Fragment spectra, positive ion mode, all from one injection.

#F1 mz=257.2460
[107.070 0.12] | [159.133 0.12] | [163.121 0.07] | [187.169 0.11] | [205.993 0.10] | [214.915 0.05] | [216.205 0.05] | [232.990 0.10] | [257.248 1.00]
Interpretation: Tentative composition C16H33O2+. A better scan would help confirm this. Eluted at 0.9 min.

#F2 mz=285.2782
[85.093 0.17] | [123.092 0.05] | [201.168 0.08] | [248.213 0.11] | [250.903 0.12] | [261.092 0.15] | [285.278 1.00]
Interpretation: Tentative composition C18H37O2+. A better scan would help confirm this. Eluted at 1.2 min.

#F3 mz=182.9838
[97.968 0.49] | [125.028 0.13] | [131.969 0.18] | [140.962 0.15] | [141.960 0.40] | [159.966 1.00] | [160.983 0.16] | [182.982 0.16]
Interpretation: Likely inorganic or metal-containing ion. Confidence 0.80. Eluted at 1.3 min.

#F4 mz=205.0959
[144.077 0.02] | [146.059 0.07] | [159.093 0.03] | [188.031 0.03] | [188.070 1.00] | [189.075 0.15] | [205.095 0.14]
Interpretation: [M+H]+ of C11H12N2O2, probably Tryptophan, NC(Cc1c[nH]c2ccccc12)C(=O)O. Class: Indoles and derivatives. Confidence 0.78. Eluted at 1.4 min.
Ranked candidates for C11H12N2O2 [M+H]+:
Tryptophan, NC(Cc1c[nH]c2ccccc12)C(=O)O, p=0.78
something else, p=0.22
Annotated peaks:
146.059 = C9H8NO+ loss of C2H5NO
188.070 = C11H10NO2+ loss of NH3
205.095 = C11H13N2O2+ (precursor)

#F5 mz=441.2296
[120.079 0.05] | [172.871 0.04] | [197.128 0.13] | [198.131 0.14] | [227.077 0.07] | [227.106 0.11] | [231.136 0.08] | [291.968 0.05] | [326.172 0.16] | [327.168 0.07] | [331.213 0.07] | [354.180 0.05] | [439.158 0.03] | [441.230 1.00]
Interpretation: C20H33N4O7+; most likely C20H32N4O7 as [M+H]+. No structure assigned. A better scan would help confirm this. Confidence 0.86. Eluted at 1.9 min.
Annotated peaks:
120.079 = C8H10N+
197.128 = C10H17N2O2+
227.077 = C8H11N4O4+
227.106 = C15H15O2+
231.136 = C15H19O2+
326.172 = C15H24N3O5+
441.230 = C20H33N4O7+ (precursor)

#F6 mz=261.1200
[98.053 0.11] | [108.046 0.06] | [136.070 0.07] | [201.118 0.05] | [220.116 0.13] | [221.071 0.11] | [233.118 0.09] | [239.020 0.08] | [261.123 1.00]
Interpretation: Tentative composition C14H17N2O3+. A better scan would help confirm this. Eluted at 1.9 min.

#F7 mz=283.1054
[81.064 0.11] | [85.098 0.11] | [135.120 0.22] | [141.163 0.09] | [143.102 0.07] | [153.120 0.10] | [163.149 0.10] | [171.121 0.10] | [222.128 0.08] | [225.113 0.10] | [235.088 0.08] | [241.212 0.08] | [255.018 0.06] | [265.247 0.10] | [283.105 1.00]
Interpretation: Ion formula C14H16N2NaO3+; adduct and structure open. This ion alone may not settle the call. Eluted at 1.9 min.

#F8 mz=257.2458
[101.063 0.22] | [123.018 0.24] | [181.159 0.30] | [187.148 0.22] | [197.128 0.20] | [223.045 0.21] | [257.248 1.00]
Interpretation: Tentative composition C16H33O2+. A better scan would help confirm this. Some main peaks are unassigned, so the spectrum may be mixed. Eluted at 1.9 min.

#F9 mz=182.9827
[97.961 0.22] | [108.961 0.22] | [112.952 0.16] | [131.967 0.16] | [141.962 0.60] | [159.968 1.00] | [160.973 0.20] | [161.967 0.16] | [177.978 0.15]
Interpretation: Likely inorganic or metal-containing ion. Confidence 0.80. Eluted at 2.1 min.

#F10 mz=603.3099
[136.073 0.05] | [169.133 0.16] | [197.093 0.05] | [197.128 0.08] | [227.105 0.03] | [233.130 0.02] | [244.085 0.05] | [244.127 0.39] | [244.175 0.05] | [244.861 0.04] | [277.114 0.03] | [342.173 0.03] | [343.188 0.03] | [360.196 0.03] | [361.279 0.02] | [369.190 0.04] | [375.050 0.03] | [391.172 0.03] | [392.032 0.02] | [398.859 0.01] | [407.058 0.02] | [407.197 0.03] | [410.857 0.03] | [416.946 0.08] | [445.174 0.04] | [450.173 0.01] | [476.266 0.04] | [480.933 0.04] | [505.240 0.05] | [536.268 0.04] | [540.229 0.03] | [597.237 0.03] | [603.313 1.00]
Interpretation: [M+H]+ of C29H42N6O8; a weak lead is CC(C)C(N)C(=O)N1CCCC1C(=O)NC(Cc1ccc(O)cc1)C(=O)N1CCCC1C(=O)NC(CCC(N)=O)C(=O)O or something close to it. Class: Polypeptides. A better scan would help confirm this. Confidence 0.61. Eluted at 2.2 min.
Ranked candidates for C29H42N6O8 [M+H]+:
CC(C)C(N)C(=O)N1CCCC1C(=O)NC(Cc1ccc(O)cc1)C(=O)N1CCCC1C(=O)NC(CCC(N)=O)C(=O)O, p=0.61
something else, p=0.39
Annotated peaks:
169.133 = C9H17N2O+
197.128 = C10H17N2O2+
244.085 = C16H10N3+
244.175 = C10H22N5O2+
361.279 = C17H37N4O4+
407.197 = C24H27N2O4+
536.268 = C25H38N5O8+ loss of C4H5N
603.313 = C29H43N6O8+ (precursor)

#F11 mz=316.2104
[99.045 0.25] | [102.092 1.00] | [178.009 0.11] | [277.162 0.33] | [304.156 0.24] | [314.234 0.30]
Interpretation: Low-mass fragments fit 102.092 C5H12NO+, 99.045 C5H7O2+. Eluted at 2.2 min.

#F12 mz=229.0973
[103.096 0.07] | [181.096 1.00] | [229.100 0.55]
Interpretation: C10H17N2O2S+; most likely C10H16N2O2S as [M+H]+. No structure assigned. A better scan would help confirm this. Confidence 0.82. Eluted at 2.2 min.
Ranked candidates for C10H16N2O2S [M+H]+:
cyclo(methionylpropyl), CSCCC1NC(=O)C2CCCN2C1=O, p=0.23
something else, p=0.77
Annotated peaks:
181.096 = C9H13N2O2+ loss of CH4S
229.100 = C10H17N2O2S+ (precursor)

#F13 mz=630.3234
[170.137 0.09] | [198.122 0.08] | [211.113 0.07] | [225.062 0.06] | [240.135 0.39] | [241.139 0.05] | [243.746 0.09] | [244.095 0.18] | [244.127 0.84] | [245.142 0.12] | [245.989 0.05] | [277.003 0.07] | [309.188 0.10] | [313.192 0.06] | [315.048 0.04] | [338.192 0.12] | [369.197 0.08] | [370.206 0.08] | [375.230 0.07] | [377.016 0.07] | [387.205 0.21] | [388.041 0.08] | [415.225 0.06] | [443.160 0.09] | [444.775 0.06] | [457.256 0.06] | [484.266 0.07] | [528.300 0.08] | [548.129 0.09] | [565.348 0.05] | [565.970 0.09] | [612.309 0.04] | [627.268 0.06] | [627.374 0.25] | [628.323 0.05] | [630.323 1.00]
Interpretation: C30H44N7O8+; most likely C30H43N7O8 as [M+H]+. No structure assigned. Class: Polypeptides. A better scan would help confirm this. Confidence 0.92. Eluted at 2.4 min.
Ranked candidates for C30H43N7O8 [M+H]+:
NCCCCC(NC(=O)C1CCC(=O)N1)C(=O)NC(Cc1ccccc1)C(=O)N1CCCC1C(=O)NC(CCC(N)=O)C(=O)O (in silico), p=0.20
something else, p=0.80
Annotated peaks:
198.122 = C9H16N3O2+
240.135 = C11H18N3O3+
484.266 = C24H34N7O4+
612.309 = C30H42N7O7+ loss of H2O
630.323 = C30H44N7O8+ (precursor)

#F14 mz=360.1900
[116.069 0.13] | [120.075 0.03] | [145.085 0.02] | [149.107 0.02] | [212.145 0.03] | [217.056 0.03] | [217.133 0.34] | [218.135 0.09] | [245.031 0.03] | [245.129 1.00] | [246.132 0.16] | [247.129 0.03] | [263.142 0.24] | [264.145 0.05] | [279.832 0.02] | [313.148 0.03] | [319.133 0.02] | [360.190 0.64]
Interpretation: [M+H]+ of C19H25N3O4; probably Pro-Phe-Pro, O=C(NC(Cc1ccccc1)C(=O)N1CCCC1C(=O)O)C1CCCN1 or a near isomer. Class: Polypeptides. Confidence 0.70. Eluted at 2.4 min.
Ranked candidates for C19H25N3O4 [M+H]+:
Pro-Phe-Pro, O=C(NC(Cc1ccccc1)C(=O)N1CCCC1C(=O)O)C1CCCN1, p=0.70
Phe-Pro-Pro, NC(Cc1ccccc1)C(=O)N1CCCC1C(=O)N1CCCC1C(=O)O, p=0.08
something else, p=0.22
Annotated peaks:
116.069 = C5H10NO2+
217.133 = C13H17N2O+
245.129 = C14H17N2O2+
360.190 = C19H26N3O4+ (precursor)

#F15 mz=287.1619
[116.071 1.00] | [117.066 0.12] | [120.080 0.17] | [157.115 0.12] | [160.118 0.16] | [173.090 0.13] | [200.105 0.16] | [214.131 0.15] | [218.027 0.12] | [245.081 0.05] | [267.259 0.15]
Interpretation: Tentative composition C13H23N2O5+. A better scan would help confirm this. Confidence 0.72. Eluted at 2.4 min.
Annotated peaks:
116.071 = C5H10NO2+
117.066 = C4H9N2O2+
120.080 = C8H10N+
173.090 = C7H13N2O3+

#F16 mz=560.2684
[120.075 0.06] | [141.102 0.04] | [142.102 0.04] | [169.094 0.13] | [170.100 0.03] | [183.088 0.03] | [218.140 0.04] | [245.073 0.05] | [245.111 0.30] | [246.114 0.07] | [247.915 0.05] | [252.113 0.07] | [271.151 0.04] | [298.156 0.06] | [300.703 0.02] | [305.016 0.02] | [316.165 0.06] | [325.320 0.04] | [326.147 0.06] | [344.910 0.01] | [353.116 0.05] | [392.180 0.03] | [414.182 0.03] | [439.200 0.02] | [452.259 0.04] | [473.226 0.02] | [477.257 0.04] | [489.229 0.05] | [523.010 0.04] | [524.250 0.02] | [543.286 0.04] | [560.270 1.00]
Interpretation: [M+H]+ of C27H37N5O8; probably CC(N)C(=O)N1CCCC1C(=O)NC(Cc1ccccc1)C(=O)N1CCCC1C(=O)NC(CCC(=O)O)C(=O)O or a near isomer. A better scan would help confirm this. Confidence 0.73. Eluted at 2.5 min.
Ranked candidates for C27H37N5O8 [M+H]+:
CC(N)C(=O)N1CCCC1C(=O)NC(Cc1ccccc1)C(=O)N1CCCC1C(=O)NC(CCC(=O)O)C(=O)O, p=0.73
something else, p=0.27
Annotated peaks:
120.075 = C3H10N3O2+
141.102 = C7H13N2O+
218.140 = C11H16N5+
245.073 = C4H13N4O8+
245.111 = C10H17N2O5+
252.113 = C15H14N3O+
353.116 = C24H17O3+
473.226 = C25H33N2O7+ loss of C2H5N3O
477.257 = C25H37N2O7+ loss of C2HN3O
489.229 = C24H33N4O7+ loss of C3H5NO
524.250 = C27H34N5O6+ loss of 2 H2O
560.270 = C27H38N5O8+ (precursor)

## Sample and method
Organism or sample type: Staphylococcus aureus
Instrument: maXis
Study design: Staphylococcus aureus isolates were obtained from patients with atopic dermatitis, from lesional and nonlesional skin sites. Extracts were analysed by LC-MS/MS to profile the metabolites of the isolates.
Material: bacterial isolate extract
Clinical group: atopic dermatitis
Extract: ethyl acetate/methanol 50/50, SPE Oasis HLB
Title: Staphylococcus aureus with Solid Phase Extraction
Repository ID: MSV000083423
